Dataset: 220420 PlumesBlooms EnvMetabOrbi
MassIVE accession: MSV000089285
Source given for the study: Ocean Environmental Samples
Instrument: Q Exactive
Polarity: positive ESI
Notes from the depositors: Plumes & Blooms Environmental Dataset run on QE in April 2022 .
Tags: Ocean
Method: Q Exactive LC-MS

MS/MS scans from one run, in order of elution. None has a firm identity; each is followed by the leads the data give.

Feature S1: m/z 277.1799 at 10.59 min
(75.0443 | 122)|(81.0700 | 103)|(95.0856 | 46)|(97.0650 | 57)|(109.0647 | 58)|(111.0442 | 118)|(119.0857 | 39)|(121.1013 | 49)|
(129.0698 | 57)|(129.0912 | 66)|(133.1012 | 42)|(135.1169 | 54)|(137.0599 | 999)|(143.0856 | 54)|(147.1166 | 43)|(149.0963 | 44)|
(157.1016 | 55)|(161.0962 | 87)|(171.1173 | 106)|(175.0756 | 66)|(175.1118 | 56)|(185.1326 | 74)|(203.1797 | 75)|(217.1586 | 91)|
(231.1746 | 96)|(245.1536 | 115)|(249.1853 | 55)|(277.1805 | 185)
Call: The ion is C17H25O3+. This scan alone may not settle the call. Estimated probability 0.98.

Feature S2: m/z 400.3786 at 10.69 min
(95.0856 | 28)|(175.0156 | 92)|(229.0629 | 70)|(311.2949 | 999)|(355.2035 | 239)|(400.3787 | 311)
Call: Best ion formula, uncertain: C24H50NO3+. Estimated probability 0.75.
Chance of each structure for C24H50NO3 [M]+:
2-hydroxyethyl-dimethyl-(2-octadecanoyloxyethyl)azanium, CCCCCCCCCCCCCCCCCC(=O)OCC[N+](C)(C)CCO: 0.11
not listed: 0.89

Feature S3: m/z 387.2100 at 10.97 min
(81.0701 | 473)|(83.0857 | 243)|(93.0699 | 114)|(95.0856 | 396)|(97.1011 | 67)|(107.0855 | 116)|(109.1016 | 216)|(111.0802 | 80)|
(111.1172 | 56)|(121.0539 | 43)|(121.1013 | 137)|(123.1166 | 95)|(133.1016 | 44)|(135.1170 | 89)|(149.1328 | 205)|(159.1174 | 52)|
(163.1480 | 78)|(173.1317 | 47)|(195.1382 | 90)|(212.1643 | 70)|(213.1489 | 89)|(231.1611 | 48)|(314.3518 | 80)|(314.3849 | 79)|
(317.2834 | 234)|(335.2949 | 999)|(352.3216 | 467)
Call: Low-mass fragments fit 149.1328 C11H17+, 121.1013 C9H13+, 109.1016 C8H13+, 107.0855 C8H11+, 95.0856 C7H11+, 93.0699 C7H9+, 83.0857 C6H11+, 81.0701 C6H9+.
